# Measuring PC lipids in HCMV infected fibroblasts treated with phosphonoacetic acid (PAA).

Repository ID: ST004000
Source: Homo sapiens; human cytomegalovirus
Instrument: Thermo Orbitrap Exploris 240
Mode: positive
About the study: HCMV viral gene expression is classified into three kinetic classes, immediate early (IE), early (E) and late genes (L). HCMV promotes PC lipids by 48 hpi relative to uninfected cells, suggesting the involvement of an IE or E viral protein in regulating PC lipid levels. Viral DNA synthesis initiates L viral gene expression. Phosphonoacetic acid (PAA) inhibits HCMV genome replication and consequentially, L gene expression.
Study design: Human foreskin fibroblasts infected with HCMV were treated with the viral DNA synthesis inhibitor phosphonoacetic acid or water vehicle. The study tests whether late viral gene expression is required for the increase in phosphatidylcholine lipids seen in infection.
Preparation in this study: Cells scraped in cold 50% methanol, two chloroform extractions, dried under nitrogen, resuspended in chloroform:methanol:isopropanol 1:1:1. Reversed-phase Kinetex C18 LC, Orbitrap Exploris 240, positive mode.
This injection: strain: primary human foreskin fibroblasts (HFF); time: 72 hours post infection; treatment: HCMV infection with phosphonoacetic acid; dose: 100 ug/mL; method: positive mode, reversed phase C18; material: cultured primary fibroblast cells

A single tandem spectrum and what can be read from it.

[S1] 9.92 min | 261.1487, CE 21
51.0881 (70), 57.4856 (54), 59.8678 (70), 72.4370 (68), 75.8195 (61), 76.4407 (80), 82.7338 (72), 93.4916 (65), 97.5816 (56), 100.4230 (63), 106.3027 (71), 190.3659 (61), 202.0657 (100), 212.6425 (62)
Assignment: Best ion formula, uncertain: C16H21O3+. This scan alone may not settle the call. Much of the strong signal is not assigned to this ion.
